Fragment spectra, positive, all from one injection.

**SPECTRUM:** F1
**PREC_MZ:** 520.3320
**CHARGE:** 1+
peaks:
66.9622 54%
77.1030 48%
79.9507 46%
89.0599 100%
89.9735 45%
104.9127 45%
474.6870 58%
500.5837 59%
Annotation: [M+NH4]+ of C22H46O12, probably undecaethylene glycol, OCCOCCOCCOCCOCCOCCOCCOCCOCCOCCOCCO. Much of the strong signal is not assigned to this ion. RT = 25.4 min Collision energy 30.

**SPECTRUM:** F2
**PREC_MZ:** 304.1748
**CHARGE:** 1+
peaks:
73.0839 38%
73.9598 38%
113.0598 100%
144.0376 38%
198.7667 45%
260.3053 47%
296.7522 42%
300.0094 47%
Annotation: Tentatively C=C(C)C(=O)OCCOCCOCCOC(=O)C(=C)C (C14H22O6, [M+NH4]+). Much of the strong signal is not assigned to this ion. The spectrum may be mixed. RT = 25.3 min Collision energy 30.

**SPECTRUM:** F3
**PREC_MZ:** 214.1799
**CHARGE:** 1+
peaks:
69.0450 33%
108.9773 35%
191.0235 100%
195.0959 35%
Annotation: Tentative composition C12H24NO2+. Much of the strong signal is not assigned to this ion. The spectrum may be mixed. RT = 25.3 min Collision energy 30.

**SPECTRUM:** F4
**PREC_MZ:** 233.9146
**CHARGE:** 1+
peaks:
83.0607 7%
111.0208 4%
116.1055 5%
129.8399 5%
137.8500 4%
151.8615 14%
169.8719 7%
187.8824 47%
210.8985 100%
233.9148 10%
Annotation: Reads as inorganic or metal-containing ion. RT = 25.4 min Collision energy 30.

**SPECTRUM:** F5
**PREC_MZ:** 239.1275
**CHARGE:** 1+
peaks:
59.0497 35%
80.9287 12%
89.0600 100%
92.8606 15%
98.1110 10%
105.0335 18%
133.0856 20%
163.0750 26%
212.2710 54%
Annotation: C13H19O4+; most likely C13H18O4 as [M+H]+. No structure assigned. This scan alone may not settle the call. The spectrum may be mixed. RT = 25.5 min Collision energy 30.

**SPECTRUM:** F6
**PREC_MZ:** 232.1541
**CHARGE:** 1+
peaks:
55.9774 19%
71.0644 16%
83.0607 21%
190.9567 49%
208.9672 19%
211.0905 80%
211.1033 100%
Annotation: Tentative composition C11H22NO4+. Much of the strong signal is not assigned to this ion. The spectrum may be mixed. RT = 25.3 min Collision energy 30.

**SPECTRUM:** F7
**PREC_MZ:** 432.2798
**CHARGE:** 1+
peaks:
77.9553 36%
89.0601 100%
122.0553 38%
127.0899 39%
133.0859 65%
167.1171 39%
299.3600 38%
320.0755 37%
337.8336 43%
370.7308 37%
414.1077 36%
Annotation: Tentative composition C18H42NO10+. This scan alone may not settle the call. Much of the strong signal is not assigned to this ion. RT = 25.3 min Collision energy 30.

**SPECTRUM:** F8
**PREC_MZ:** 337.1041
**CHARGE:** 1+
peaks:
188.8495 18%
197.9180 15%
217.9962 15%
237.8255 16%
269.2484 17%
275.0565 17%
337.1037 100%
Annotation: Tentative composition C18H18NaO5+. Another ion of the same compound would help confirm this. RT = 25.5 min Collision energy 30.

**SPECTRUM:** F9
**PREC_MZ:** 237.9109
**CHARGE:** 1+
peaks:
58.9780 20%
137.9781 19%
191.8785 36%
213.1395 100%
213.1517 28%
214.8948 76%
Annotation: Reads as inorganic or metal-containing ion. The spectrum may be mixed. RT = 25.5 min Collision energy 30.

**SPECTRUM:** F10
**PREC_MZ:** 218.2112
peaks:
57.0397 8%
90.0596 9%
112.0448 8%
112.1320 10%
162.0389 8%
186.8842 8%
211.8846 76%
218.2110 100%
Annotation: Tentative composition C12H28NO2+. RT = 25.5 min Collision energy 30.

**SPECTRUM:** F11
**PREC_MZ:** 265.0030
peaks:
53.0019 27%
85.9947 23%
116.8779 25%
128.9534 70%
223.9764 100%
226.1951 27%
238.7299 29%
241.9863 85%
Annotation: Reads as inorganic or metal-containing ion. The spectrum may be mixed. RT = 25.4 min Collision energy 30.

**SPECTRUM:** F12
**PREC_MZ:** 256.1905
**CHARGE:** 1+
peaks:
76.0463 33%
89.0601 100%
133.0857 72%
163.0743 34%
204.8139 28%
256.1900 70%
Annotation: Tentative composition C14H26NO3+. The spectrum may be mixed. RT = 25.3 min Collision energy 30.

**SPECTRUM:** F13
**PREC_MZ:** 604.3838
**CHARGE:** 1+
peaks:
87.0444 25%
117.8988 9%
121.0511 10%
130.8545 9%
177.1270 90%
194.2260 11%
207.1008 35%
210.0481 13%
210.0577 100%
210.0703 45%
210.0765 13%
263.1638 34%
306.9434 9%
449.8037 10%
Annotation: Fragment formulas: 263.1638 C16H23O3+, 207.1008 C12H15O3+, 177.1270 C12H17O+, 87.0444 C4H7O2+. Tentative composition C34H54NO8+. RT = 25.3 min Collision energy 30.

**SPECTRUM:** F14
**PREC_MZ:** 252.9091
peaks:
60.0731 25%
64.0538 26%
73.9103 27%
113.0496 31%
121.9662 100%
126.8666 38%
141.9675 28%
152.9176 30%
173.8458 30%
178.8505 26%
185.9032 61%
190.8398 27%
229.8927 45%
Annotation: Reads as inorganic or metal-containing ion. The spectrum may be mixed. RT = 25.3 min Collision energy 30.

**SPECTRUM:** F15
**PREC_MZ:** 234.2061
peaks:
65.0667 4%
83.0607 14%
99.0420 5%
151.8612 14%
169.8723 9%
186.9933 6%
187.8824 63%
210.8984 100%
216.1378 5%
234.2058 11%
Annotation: Reads as inorganic or metal-containing ion. The spectrum may be mixed. RT = 25.3 min Collision energy 30.

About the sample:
Acquired on: Thermo Q Exactive HF-X Orbitrap
Sample: method: reversed phase C30, polarity switching; run type: pooled QC; sec fraction: QC Pool; material: Blood (plasma); sample source: Plasma VLDL Fraction; chromatography: Reversed phase; Thermo Accucore C30 (150 x 2.1 mm, 2.6 µm)
Dataset: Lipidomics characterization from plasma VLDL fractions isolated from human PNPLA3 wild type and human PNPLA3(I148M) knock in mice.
